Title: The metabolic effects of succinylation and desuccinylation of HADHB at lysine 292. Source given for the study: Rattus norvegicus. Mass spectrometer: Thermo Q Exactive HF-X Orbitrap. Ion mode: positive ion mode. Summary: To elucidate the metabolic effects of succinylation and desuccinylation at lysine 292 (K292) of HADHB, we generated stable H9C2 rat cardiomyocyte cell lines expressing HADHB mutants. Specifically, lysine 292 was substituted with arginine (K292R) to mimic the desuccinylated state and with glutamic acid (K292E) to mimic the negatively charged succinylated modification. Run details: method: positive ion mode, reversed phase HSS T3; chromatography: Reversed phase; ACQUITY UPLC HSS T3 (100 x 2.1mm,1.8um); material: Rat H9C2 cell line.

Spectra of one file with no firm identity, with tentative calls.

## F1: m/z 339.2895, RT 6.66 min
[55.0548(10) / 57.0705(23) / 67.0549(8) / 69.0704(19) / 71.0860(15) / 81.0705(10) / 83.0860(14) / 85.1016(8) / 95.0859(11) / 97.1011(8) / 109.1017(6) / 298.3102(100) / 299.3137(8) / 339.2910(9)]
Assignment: Ion formula C21H39O3+; adduct and structure open. Some main peaks are unassigned, so the spectrum may be mixed.

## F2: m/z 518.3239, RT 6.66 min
[58.0659(4) C3H8N+ / 60.0815(9) C3H10N+ / 81.0703(3) / 86.0971(35) C5H12N+ / 93.0700(3) / 95.0858(3) / 104.1076(73) C5H14NO+ / 105.1103(3) / 113.0601(3) / 124.9994(13) C2H6O4P+ / 146.9813(5) / 184.0731(100) C5H15NO4P+ / 198.9685(4) / 459.2444(4)]
Assignment: Ion C26H49NO7P+, likely [M+H]+ of C26H48NO7P; structure open. Class: Glycerophospholipids.

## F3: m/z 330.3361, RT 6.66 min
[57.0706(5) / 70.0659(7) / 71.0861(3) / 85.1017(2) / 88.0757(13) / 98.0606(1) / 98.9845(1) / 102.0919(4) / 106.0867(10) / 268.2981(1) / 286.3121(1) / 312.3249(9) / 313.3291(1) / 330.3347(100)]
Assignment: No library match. No confident formula. Low-mass fragments fit 106.0867 C4H12NO2+, 102.0919 C5H12NO+, 98.0606 C5H8NO+, 88.0757 C4H10NO+, 85.1017 C6H13+, 71.0861 C5H11+, 70.0659 C4H8N+, 57.0706 C4H9+.

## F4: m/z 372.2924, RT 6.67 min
[55.0549(41) C4H7+ / 57.0705(40) C4H9+ / 69.0705(63) C5H9+ / 76.0221(40) C2H6NS+ / 81.0705(54) C6H9+ / 83.0860(55) C6H11+ / 85.0292(42) C4H5O2+ / 87.0265(61) C4H7S+ / 91.0581(34) C4H11S+ / 95.0859(58) C7H11+ / 97.1012(40) C7H13+ / 268.2986(100) / 326.2863(54) / 372.2934(89) C21H42NO2S+ (precursor)]
Assignment: Ion C21H42NO2S+, likely [M+H]+ of C21H41NO2S; structure open. Class: Carboxylic acids and derivatives.
Candidates for C21H41NO2S [M+H]+, with the chance of each: CCCCCCCCCCCCCCCCCC1NC(C(=O)O)CS1 (in silico): 0.20; none of these: 0.80

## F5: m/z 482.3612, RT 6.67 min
[57.0704(7) C4H9+ / 60.0814(9) C3H10N+ / 62.0607(4) / 71.0859(6) C5H11+ / 85.1014(4) / 86.0969(31) C5H12N+ / 95.0857(3) / 104.1075(83) C5H14NO+ / 124.9992(13) / 184.0729(100) / 185.0770(3) / 299.2567(3) / 310.3073(3) / 341.3059(18) C21H41O3+]
Assignment: Ion formula C24H53NO6P+; adduct and structure open. Class: Glycerophospholipids.

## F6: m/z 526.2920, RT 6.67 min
[60.0814(4) C3H10N+ / 62.0608(2) / 86.0970(23) C5H12N+ / 104.1076(9) C5H14NO+ / 124.9993(10) / 184.0730(100) C9H12O4+• / 185.0799(24)]
Assignment: Tentatively the lipid LPE 22:6 (C27H44NO7P, [M+H]+). Another ion of the same compound would help confirm this.

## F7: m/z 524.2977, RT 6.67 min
[60.0814(6) C3H10N+ / 86.0969(24) C5H12N+ / 104.1075(43) C5H14NO+ / 124.9992(11) / 184.0729(100) C9H12O4+• / 185.0798(6) / 339.2907(2)]
Assignment: Tentatively the lipid PC 16:1;O (C24H46NO9P, [M+H]+).

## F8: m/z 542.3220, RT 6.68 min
[60.0815(7) C3H10N+ / 67.0549(4) / 69.0703(3) / 71.0737(3) / 81.0705(4) / 86.0970(39) C5H12N+ / 95.0857(4) / 104.1075(100) C5H14NO+ / 124.9993(9) / 146.9810(20) / 184.0730(67) C9H12O4+• / 337.2732(6) / 483.2531(30) C25H40O7P+ (loss of C3H9N) / 484.2473(3)]
Assignment: Likely the lipid LPC 20:5 (C28H48NO7P, [M+H]+).

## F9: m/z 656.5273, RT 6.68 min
[55.0548(3) / 57.0339(8) C3H5O+ / 57.0705(66) C4H9+ / 59.0496(73) C3H7O+ / 69.0704(4) / 71.0860(100) C5H11+ / 83.0858(4) / 97.1018(6) C7H13+ / 99.0814(3) / 101.0968(3) / 113.1333(4) C8H17+ / 117.0915(16) C6H13O2+ / 184.0730(6) / 301.0329(2)]
Assignment: Ion C34H74NO10+, likely [M+NH4]+ of C34H70O10; structure open. Class: Organooxygen compounds.

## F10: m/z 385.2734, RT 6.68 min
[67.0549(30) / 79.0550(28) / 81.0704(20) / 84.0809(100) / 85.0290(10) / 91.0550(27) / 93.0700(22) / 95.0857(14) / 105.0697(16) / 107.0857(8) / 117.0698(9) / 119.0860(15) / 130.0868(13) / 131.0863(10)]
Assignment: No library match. No confident formula. Low-mass fragments fit 131.0863 C10H11+, 130.0868 C6H12NO2+, 119.0860 C9H11+, 117.0698 C9H9+, 107.0857 C8H11+, 95.0857 C7H11+, 93.0700 C7H9+, 91.0550 C7H7+, 85.0290 C4H5O2+, 84.0809 C5H10N+, 81.0704 C6H9+, 79.0550 C6H7+, 67.0549 C5H7+.

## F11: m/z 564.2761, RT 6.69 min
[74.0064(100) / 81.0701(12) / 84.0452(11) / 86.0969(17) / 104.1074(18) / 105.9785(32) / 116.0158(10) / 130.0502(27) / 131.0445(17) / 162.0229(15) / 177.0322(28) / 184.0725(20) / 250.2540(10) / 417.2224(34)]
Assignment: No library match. No confident formula. Low-mass fragments fit 130.0502 C5H8NO3+, 104.1074 C5H14NO+, 86.0969 C5H12N+, 84.0452 C4H6NO+, 81.0701 C6H9+.

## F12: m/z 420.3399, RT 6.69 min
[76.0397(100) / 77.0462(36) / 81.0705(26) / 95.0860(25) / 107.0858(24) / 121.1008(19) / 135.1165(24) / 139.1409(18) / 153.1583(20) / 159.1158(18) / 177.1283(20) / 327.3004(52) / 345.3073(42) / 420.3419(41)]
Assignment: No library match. No confident formula. Low-mass fragments fit 107.0858 C8H11+, 95.0860 C7H11+, 81.0705 C6H9+, 76.0397 C2H6NO2+.

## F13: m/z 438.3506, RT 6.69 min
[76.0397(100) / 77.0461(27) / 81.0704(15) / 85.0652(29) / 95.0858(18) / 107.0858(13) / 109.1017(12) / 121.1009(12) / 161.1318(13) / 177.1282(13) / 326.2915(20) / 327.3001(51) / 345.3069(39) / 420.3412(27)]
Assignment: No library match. No confident formula. Losses from the precursor: H2O to 420.3412. Low-mass fragments fit 109.1017 C8H13+, 107.0858 C8H11+, 95.0858 C7H11+, 85.0652 C5H9O+, 81.0704 C6H9+, 76.0397 C2H6NO2+.

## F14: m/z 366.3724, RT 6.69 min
[55.0549(9) C4H7+ / 57.0706(17) C4H9+ / 69.0705(21) C5H9+ / 71.0861(14) C5H11+ / 81.0706(14) C6H9+ / 83.0860(20) C6H11+ / 85.1017(8) C6H13+ / 95.0859(14) C7H11+ / 97.1012(16) C7H13+ / 109.1018(7) C8H13+ / 135.1166(7) C10H15+ / 199.1704(100) / 200.1731(7) / 268.2983(13)]
Assignment: Ion formula C24H48NO+; adduct and structure open. A better scan would help confirm this.

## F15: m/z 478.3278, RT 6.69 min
[62.0608(40) C2H8NO+ / 67.0549(41) C5H7+ / 69.0703(26) C5H9+ / 81.0704(47) C6H9+ / 83.0858(18) C6H11+ / 86.0970(60) C5H12N+ / 95.0857(43) C7H11+ / 104.1075(36) C5H14NO+ / 109.1016(19) C8H13+ / 124.9993(23) / 184.0729(28) / 306.2808(17) C20H36NO+ / 337.2738(100) / 478.3298(27) C24H49NO6P+ (precursor)]
Assignment: Ion formula C24H49NO6P+; adduct and structure open. Class: Glycerophospholipids.

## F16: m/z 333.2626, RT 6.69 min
[55.0547(11) C4H7+ / 57.0704(5) C4H9+ / 58.0658(6) / 69.0703(8) C5H9+ / 81.0703(5) C6H9+ / 83.0858(21) C6H11+ / 89.0606(29) / 91.0550(6) C7H7+ / 95.0857(5) C7H11+ / 97.1019(7) C7H13+ / 119.0861(100) C9H11+ / 120.0885(11) / 133.0860(6) / 212.2362(10)]
Assignment: Best ion formula, uncertain: C18H37O5+. Another ion of the same compound would help confirm this.

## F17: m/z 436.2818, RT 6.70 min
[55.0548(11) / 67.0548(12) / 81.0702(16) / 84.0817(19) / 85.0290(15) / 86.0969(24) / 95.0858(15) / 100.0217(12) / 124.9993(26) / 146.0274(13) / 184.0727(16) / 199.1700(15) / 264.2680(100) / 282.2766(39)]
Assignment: Ion formula C21H43NO6P+; adduct and structure open. Another ion of the same compound would help confirm this.

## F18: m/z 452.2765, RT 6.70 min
[55.0549(15) C4H7+ / 57.0705(16) C4H9+ / 62.0604(17) C2H8NO+ / 67.0550(16) C5H7+ / 69.0704(25) C5H9+ / 81.0705(20) C6H9+ / 83.0861(21) C6H11+ / 84.0811(15) C5H10N+ / 95.0859(21) C7H11+ / 97.1011(15) C7H13+ / 280.2616(15) / 280.3011(73) C19H38N+ / 298.3103(25) / 311.2556(100)]
Assignment: Ion formula C21H43NO7P+; adduct and structure open. Class: Glycerophospholipids.

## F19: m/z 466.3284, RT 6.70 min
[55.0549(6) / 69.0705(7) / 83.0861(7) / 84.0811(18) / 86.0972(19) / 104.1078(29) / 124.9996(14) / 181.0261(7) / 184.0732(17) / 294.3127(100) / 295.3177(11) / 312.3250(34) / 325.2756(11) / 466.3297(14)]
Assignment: Ion formula C23H49NO6P+; adduct and structure open.

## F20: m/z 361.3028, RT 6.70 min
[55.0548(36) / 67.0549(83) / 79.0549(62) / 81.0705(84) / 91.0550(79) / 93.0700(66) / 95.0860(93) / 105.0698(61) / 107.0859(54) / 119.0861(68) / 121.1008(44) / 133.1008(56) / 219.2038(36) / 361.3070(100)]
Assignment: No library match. No confident formula. Low-mass fragments fit 119.0861 C9H11+, 107.0859 C8H11+, 105.0698 C8H9+, 95.0860 C7H11+, 93.0700 C7H9+, 91.0550 C7H7+, 81.0705 C6H9+, 79.0549 C6H7+, 67.0549 C5H7+, 55.0548 C4H7+.

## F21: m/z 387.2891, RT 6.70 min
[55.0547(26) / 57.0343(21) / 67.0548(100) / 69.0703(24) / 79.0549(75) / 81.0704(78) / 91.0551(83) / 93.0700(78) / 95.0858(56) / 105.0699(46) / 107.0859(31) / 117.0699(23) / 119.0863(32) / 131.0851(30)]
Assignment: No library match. No confident formula. Low-mass fragments fit 119.0863 C9H11+, 117.0699 C9H9+, 107.0859 C8H11+, 105.0699 C8H9+, 95.0858 C7H11+, 93.0700 C7H9+, 91.0551 C7H7+, 81.0704 C6H9+, 79.0549 C6H7+, 69.0703 C5H9+, 67.0548 C5H7+, 55.0547 C4H7+.

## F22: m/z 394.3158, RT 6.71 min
[55.0548(22) C4H7+ / 57.0705(14) C4H9+ / 67.0549(9) C5H7+ / 69.0704(21) C5H9+ / 71.0860(9) C5H11+ / 81.0705(15) C6H9+ / 83.0859(58) C6H11+ / 89.0598(100) C4H9O2+ / 95.0858(18) C7H11+ / 97.1020(20) C7H13+ / 109.1017(9) C8H13+ / 133.0858(36) C6H13O3+ / 199.1699(77) C12H23O2+ / 200.1724(50)]
Assignment: Best ion formula, uncertain: C20H44NO6+. May be an in-source fragment.

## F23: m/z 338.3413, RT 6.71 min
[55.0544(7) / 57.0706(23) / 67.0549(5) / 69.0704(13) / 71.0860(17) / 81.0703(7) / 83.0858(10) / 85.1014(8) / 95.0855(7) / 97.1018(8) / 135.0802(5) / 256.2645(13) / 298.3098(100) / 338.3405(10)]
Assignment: Ion formula C22H44NO+; adduct and structure open.

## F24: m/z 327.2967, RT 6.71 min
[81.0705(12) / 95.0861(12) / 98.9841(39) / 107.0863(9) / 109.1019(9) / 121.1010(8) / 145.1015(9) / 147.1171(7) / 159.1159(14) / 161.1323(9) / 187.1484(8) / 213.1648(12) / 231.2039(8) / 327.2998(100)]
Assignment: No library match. No confident formula. Low-mass fragments fit 109.1019 C8H13+, 107.0863 C8H11+, 95.0861 C7H11+, 81.0705 C6H9+.

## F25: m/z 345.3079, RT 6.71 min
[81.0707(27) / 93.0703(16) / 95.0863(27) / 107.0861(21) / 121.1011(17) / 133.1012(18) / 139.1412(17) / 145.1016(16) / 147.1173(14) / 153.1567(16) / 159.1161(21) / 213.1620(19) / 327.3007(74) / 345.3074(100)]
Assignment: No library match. No confident formula. Low-mass fragments fit 145.1016 C11H13+, 133.1012 C10H13+, 121.1011 C9H13+, 107.0861 C8H11+, 95.0863 C7H11+, 93.0703 C7H9+, 81.0707 C6H9+.

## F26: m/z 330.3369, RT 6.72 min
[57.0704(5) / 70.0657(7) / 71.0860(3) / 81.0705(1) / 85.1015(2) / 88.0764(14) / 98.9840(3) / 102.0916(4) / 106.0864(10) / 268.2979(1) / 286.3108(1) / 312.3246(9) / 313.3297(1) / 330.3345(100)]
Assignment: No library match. No confident formula. Low-mass fragments fit 106.0864 C4H12NO2+, 102.0916 C5H12NO+, 88.0764 C4H10NO+, 85.1015 C6H13+, 81.0705 C6H9+, 71.0860 C5H11+, 70.0657 C4H8N+, 57.0704 C4H9+.

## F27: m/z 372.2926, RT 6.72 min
[55.0546(43) C4H7+ / 57.0703(33) C4H9+ / 67.0547(37) C5H7+ / 69.0702(58) C5H9+ / 76.0218(35) C2H6NS+ / 81.0702(56) C6H9+ / 83.0857(53) C6H11+ / 87.0271(52) C4H7S+ / 95.0856(55) C7H11+ / 97.1018(40) C7H13+ / 109.1014(31) C8H13+ / 268.2977(100) / 326.2850(55) / 372.2934(84) C21H42NO2S+ (precursor)]
Assignment: Ion C21H42NO2S+, likely [M+H]+ of C21H41NO2S; structure open.
Candidates for C21H41NO2S [M+H]+, with the chance of each: CCCCCCCCCCCCCCCCCC1NC(C(=O)O)CS1 (in silico): 0.20; none of these: 0.80

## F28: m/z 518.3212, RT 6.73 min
[57.0705(24) C4H9+ / 71.0860(20) C5H11+ / 81.0705(9) C6H9+ / 83.0859(8) C6H11+ / 85.1015(12) C6H13+ / 86.0971(63) C5H12N+ / 95.0858(10) C7H11+ / 104.1076(52) C5H14NO+ / 124.9992(9) / 146.9810(100) / 184.0730(61) C9H12O4+• / 198.9679(12) / 313.2749(53) C19H37O3+ / 459.2449(21)]
Assignment: Tentatively the lipid LPC 16:0 (C24H50NO7P, [M+Na]+).

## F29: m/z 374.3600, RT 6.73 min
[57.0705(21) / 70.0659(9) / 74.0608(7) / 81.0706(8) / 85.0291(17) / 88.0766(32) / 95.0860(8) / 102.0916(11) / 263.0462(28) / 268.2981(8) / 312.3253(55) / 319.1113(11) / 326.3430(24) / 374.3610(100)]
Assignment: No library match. No confident formula. Low-mass fragments fit 102.0916 C5H12NO+, 95.0860 C7H11+, 88.0766 C4H10NO+, 85.0291 C4H5O2+, 81.0706 C6H9+, 74.0608 C3H8NO+, 70.0659 C4H8N+, 57.0705 C4H9+.
